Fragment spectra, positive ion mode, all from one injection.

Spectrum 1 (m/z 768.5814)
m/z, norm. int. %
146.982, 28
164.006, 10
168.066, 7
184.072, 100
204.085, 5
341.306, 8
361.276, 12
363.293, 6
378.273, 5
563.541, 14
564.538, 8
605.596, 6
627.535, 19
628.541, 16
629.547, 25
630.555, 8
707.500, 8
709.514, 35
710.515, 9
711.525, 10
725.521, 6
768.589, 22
No confident formula. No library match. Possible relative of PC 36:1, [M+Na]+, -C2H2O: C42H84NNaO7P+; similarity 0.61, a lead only. Elutes at 673 s.

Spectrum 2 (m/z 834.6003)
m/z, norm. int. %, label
104.104, 7, 
146.982, 29, 
184.073, 100, C5H15NO4P+
203.181, 7, 
235.173, 6, 
577.519, 9, C37H69O4+
629.547, 17, C41H73O4+
630.553, 12, C37H77NO4P+
649.520, 15, 
651.532, 34, 
652.542, 13, 
652.594, 9, 
653.539, 7, 
654.624, 7, 
757.556, 6, 
774.508, 10, 
775.525, 22, C45H76O8P+ loss of C3H9N
776.530, 16, 
776.595, 13, 
778.605, 13, C46H85NO6P+ loss of C2O2
832.592, 7, 
834.601, 32, C48H85NO8P+ precursor
Ion C48H85NO8P+, likely [M+H]+ of C48H84NO8P; structure open. A better scan would help confirm this. (p = 0.78). Elutes at 644 s.

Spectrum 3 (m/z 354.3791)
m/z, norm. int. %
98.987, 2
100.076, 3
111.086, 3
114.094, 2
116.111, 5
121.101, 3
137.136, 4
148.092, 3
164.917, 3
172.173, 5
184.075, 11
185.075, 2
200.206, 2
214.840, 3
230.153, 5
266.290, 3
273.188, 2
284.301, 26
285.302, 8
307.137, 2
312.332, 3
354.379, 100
Precursor loses C3H6 to 312.332. By mass alone: 121.101 C9H13+. No confident formula. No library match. Elutes at 685 s.

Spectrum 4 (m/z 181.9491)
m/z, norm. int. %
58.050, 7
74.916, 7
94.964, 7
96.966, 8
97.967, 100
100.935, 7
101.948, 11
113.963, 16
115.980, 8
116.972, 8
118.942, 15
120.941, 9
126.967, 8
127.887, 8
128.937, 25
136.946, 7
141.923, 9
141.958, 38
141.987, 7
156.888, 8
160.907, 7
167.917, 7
Reads as inorganic or metal-containing ion. A better scan would help confirm this. (p = 0.77). Elutes at 1004 s.

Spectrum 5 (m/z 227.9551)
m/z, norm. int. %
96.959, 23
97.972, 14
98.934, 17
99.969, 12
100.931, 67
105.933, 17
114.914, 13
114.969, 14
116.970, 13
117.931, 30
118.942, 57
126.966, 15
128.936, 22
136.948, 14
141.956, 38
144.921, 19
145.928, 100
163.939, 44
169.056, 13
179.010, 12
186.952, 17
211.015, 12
Precursor loses CH2O2 + H2O to 163.939, C3H2O3 to 141.956. No confident formula. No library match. Elutes at 1016 s.

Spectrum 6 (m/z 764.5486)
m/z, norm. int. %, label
109.105, 7, 
131.091, 5, 
145.106, 6, 
146.986, 20, 
184.079, 86, 
185.081, 8, 
239.244, 4, 
313.284, 5, 
354.290, 6, 
385.284, 7, C22H42O3P+
561.505, 7, C33H69O6+
577.534, 5, 
583.487, 12, 
623.523, 100, C38H71O6+
624.527, 44, 
625.531, 16, 
707.487, 8, C37H72O10P+ loss of C3H7N
Ion formula probably C40H79NO10P+. A better scan would help confirm this. (p = 0.69). Elutes at 711 s.

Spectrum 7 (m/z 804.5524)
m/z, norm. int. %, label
146.981, 16, 
184.073, 100, C5H15NO4P+
185.075, 8, 
413.267, 12, 
550.354, 4, 
603.534, 6, C39H71O4+
625.522, 10, C41H69O4+
661.468, 4, 
749.509, 8, C43H74O8P+ loss of C3H5N
Likely the lipid PC 38:7 (C46H78NO8P, [M+H]+). A better scan would help confirm this. (p = 0.70). Elutes at 672 s.

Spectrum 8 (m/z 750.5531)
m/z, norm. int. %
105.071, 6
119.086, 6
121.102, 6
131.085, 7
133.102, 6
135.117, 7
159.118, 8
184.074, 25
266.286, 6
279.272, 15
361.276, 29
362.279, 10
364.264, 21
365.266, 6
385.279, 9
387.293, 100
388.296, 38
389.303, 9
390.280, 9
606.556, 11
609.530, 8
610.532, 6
By mass alone: 159.118 C12H15+, 135.117 C10H15+, 133.102 C10H13+, 121.102 C9H13+, 119.086 C9H11+, 105.071 C8H9+. Candidate ion formulas, none certain: C43H76NO9+ (score 0.11, explains 91%). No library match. Elutes at 743 s.

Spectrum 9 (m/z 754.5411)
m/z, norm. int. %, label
107.079, 6, 
124.993, 7, 
133.095, 6, 
135.110, 7, 
137.120, 5, 
146.975, 14, 
161.125, 6, 
184.065, 100, 
191.173, 5, 
203.168, 9, 
294.307, 9, 
307.286, 10, 
361.260, 30, 
362.260, 17, 
363.273, 36, 
364.277, 12, 
389.289, 10, 
392.275, 19, 
573.459, 6, 
574.459, 6, 
611.514, 5, C37H72O4P+
613.530, 7, C37H74O4P+
Ion formula probably C42H77NO8P+. A better scan would help confirm this. (p = 0.72). Elutes at 641 s.

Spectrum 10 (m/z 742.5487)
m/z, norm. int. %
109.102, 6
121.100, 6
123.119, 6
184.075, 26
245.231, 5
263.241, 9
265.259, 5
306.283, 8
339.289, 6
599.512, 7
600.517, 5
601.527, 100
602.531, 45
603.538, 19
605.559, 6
Precursor loses C2H8NO4P to 601.527. By mass alone: 109.102 C8H13+. No confident formula. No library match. Elutes at 733 s.

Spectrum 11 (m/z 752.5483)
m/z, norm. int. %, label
119.083, 10, 
124.997, 8, 
146.977, 8, 
157.100, 7, 
184.070, 100, 
185.073, 25, 
203.175, 12, 
294.313, 10, C20H40N+
307.294, 12, C19H40NaO+
308.301, 9, 
313.283, 6, 
330.268, 7, 
361.268, 59, C21H38NaO3+
362.270, 13, 
363.284, 20, C21H40NaO3+
389.298, 9, 
392.289, 19, 
393.292, 8, 
577.520, 7, 
578.524, 6, 
613.549, 7, C39H74NaO3+
749.579, 7, 
Ion formula probably C41H80NNaO7P+. This ion alone may not settle the call. (p = 0.66). Elutes at 631 s.

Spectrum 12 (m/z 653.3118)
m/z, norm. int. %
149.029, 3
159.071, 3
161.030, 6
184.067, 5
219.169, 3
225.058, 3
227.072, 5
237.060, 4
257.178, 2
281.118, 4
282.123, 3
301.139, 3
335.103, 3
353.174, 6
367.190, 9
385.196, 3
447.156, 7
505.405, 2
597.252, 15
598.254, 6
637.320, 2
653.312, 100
Precursor loses C4H8 to 597.252. No confident formula. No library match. Elutes at 626 s.

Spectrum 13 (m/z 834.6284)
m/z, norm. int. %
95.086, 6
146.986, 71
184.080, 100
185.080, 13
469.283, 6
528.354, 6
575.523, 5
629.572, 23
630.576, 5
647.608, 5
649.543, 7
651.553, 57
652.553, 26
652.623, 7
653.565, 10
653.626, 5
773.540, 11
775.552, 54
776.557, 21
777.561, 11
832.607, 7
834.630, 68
Precursor loses C3H9N to 775.552. By mass alone: 95.086 C7H11+. No confident formula. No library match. Elutes at 669 s.

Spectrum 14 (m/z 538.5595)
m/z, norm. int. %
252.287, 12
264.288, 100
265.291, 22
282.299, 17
Ion formula probably C35H72NO2+. A better scan would help confirm this. Much of the strong signal is not assigned to this ion. Elutes at 767 s.

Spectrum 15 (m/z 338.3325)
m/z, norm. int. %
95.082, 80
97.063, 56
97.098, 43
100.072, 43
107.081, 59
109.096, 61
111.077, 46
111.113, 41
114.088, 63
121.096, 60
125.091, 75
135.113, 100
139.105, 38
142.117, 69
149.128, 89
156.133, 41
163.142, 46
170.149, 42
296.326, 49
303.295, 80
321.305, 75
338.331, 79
Precursor loses NH3 to 321.305, H2O + NH3 to 303.295. By mass alone: 121.096 C4H13N2O2+. No confident formula. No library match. Elutes at 634 s.

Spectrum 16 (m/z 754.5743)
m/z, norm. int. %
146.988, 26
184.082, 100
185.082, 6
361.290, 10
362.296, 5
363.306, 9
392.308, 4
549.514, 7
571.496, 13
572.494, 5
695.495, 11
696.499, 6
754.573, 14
Ion formula probably C43H81NO7P+. A better scan would help confirm this. Elutes at 724 s.

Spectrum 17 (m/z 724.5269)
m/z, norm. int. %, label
95.085, 14, C7H11+
109.101, 8, C8H13+
121.097, 8, 
133.097, 10, 
135.116, 12, C10H15+
161.135, 9, 
184.071, 29, C5H15NO4P+
203.179, 11, C15H23+
266.282, 11, C18H36N+
269.227, 11, C20H29+
279.268, 17, C19H35O+
280.272, 10, 
284.290, 8, 
337.272, 54, C21H37O3+
338.274, 13, 
361.273, 100, C23H37O3+
362.275, 21, 
363.285, 27, 
364.262, 19, 
365.261, 9, 
583.507, 9, C39H67O3+
584.517, 9, C35H71NO3P+
Composition C41H75NO7P+; not identified further. Likely class: Glycerophospholipids. A better scan would help confirm this. (p = 0.92). Elutes at 757 s.

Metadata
Species: Homo sapiens
Acquired on: maXis
This injection: material: gastrointestinal mucosal biopsy or stool; method: organic extract, maXis
Project: Human dataset
Keywords: Human, Gastrointestinal tract
